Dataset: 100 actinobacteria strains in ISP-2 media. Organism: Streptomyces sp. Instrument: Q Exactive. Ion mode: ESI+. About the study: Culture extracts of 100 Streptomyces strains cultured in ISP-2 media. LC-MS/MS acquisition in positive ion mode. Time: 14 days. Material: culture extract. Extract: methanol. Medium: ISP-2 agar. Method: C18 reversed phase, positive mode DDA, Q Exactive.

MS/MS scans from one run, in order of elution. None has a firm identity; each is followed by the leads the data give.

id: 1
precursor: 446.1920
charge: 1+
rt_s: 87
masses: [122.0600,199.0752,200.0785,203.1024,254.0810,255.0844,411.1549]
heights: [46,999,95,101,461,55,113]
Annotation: Precursor loses H2O + NH3 to 411.1549. Formula candidates: C22H28N3O7+ (97% of fragment height). The first would be C22H27N3O7 as [M+H]+. Under C22H28N3O7+: main product ions: 411.1549 C22H23N2O6+, 254.0810 C15H12NO3+, 203.1024 C8H15N2O4+, 199.0752 C13H11O2+, 122.0600 C7H8NO+. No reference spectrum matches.

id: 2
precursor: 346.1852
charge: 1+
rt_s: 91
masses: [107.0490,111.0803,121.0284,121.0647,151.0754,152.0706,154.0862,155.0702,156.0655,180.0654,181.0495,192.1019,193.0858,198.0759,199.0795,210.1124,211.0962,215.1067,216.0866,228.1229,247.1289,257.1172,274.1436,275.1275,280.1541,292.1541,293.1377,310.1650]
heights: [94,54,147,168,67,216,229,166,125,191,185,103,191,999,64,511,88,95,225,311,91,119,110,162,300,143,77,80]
annotation: ["C7H7O+","C7H11O+","C7H5O2+","C8H9O+","C9H11O2+","C8H10NO2+","C8H12NO2+","C8H11O3+","C7H10NO3+","C9H10NO3+","C9H9O4+",null,null,"C9H12NO4+",null,"C11H16NO3+","C11H15O4+","C14H15O2+","C9H14NO5+","C11H18NO4+",null,"C16H17O3+","C16H20NO3+","C16H19O4+","C15H22NO4+","C16H22NO4+","C16H21O5+","C16H24NO5+"]
Annotation: Likely formula C16H27NO7 ([M+H]+, ion C16H28NO7+).

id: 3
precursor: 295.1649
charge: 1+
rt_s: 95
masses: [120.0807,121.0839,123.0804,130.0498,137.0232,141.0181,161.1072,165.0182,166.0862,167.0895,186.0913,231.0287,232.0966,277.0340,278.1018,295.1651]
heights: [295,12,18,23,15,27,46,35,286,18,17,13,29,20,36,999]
annotation: ["C8H10N+",null,"C8H11O+","C5H8NO3+","C7H5O3+","C6H5O4+","C10H13N2+","C8H5O4+","C9H12NO2+",null,"C12H12NO+",null,"C13H14NO3+",null,null,"precursor"]
Annotation: Likely formula C15H22N2O4 ([M+H]+, ion C15H23N2O4+).

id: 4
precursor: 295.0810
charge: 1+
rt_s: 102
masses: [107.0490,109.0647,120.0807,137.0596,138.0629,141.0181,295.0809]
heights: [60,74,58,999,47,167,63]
annotation: ["C7H7O+","C7H9O+",null,"C8H9O2+",null,"C6H5O4+","precursor"]
Annotation: Best ion formula, uncertain: C14H15O7+.

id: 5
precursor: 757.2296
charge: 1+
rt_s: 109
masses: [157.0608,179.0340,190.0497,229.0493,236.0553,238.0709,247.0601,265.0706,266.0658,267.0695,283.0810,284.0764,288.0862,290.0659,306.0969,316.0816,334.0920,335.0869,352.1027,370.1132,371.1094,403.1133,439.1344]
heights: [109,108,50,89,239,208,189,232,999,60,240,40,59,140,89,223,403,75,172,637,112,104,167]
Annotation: Fragments with one fitting formula: 157.0608 C6H9N2O3+. Formula candidates: C32H41N2O19+ (97% of fragment height). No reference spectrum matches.

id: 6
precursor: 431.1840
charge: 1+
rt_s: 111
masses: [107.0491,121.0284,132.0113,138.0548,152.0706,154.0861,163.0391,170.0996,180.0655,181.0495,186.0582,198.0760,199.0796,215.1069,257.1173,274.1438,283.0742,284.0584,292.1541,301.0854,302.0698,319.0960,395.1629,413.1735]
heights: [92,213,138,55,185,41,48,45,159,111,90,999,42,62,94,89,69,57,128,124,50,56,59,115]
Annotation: Reads as calcium adduct ion (CaC18H34N3O4Cl+).

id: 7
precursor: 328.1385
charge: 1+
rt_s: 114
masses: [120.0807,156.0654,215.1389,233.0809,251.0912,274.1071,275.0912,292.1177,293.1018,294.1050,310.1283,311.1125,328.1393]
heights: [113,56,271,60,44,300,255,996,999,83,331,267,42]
annotation: ["C8H10N+","C7H10NO3+",null,"C13H13O4+","C13H15O5+","C15H16NO4+","C15H15O5+","C15H18NO5+","C15H17O6+",null,"C15H20NO6+","C15H19O7+","precursor"]
Annotation: Likely formula C15H21NO7 ([M+H]+, ion C15H22NO7+).

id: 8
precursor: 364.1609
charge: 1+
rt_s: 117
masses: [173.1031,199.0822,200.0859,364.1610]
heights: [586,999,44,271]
annotation: ["C6H13N4O2+","C7H11N4O3+",null,"precursor"]
Annotation: Likely formula C16H21N5O5 ([M+H]+, ion C16H22N5O5+).

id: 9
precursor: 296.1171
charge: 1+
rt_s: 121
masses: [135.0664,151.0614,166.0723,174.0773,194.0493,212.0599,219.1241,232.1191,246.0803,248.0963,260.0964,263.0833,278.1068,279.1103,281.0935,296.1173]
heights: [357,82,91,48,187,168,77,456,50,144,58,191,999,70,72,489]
annotation: ["C6H7N4+","C6H7N4O+","C6H8N5O+","C8H8N5+","C7H8N5S+","C7H10N5OS+","C11H15N4O+","C11H14N5O+","C11H12N5S+","C11H14N5S+","C12H14N5S+","C11H13N5OS+•","C12H16N5OS+",null,null,"precursor"]
Annotation: Likely formula C12H17N5O2S ([M+H]+, ion C12H18N5O2S+).

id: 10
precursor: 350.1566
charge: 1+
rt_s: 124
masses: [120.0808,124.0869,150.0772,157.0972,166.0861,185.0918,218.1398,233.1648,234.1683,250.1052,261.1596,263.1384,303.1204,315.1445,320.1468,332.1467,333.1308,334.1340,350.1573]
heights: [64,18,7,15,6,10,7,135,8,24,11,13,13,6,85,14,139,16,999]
annotation: ["C8H10N+",null,null,null,"C9H12NO2+",null,"C10H20NO4+",null,null,"C11H17NNaO4+",null,null,"C15H20NaO5+",null,"C15H23NNaO5+","C16H23NNaO5+","C16H22NaO6+",null,"precursor"]
Annotation: Best ion formula, uncertain: C16H25NNaO6+.

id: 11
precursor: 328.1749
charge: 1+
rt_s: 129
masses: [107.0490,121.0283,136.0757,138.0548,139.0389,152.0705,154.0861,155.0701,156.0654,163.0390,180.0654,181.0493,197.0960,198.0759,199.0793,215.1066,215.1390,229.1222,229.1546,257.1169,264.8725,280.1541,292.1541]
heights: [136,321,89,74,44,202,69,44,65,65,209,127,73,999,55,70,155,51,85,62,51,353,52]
annotation: ["C7H7O+","C7H5O2+","C8H10NO+","C7H8NO2+","C7H7O3+","C8H10NO2+","C8H12NO2+","C8H11O3+","C7H10NO3+","C9H7O3+","C9H10NO3+","C9H9O4+","C14H13O+","C9H12NO4+",null,"C14H15O2+",null,"C15H17O2+",null,"C16H17O3+",null,"C15H22NO4+","C16H22NO4+"]
Annotation: Best ion formula, uncertain: C16H26NO6+.

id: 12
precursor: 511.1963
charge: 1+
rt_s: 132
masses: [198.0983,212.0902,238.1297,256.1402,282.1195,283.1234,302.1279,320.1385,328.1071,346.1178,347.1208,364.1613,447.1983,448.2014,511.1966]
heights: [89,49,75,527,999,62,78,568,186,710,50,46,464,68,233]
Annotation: No formula scored well. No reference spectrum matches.

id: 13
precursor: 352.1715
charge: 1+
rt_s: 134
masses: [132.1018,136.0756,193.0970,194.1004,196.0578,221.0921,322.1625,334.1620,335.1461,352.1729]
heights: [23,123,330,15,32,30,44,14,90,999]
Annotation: Best ion formula, uncertain: C16H27NNaO6+. Another ion of the same compound would help confirm this.

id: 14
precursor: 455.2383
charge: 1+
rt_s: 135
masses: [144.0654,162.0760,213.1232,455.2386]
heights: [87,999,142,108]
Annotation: Formula candidates: C22H35N2O8+ (92% of fragment height). Under C22H35N2O8+: peaks explained: 213.1232 C10H17N2O3+, 162.0760 C6H12NO4+, 144.0654 C6H10NO3+. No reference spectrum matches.

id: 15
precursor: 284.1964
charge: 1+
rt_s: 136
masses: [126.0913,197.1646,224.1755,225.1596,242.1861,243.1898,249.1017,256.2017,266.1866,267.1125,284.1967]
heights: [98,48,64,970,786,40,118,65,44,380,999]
annotation: ["C7H12NO+","C11H21N2O+","C12H22N3O+","C12H21N2O2+","C12H24N3O2+",null,null,"C13H26N3O2+","C14H24N3O2+",null,"precursor"]
Annotation: Likely formula C14H25N3O3 ([M+H]+, ion C14H26N3O3+).
Ranked candidates for C14H25N3O3 [M+H]+: CC(=O)NCCCCC1NC(=O)C(CC(C)C)NC1=O (in silico) (0.13); something else (0.87)
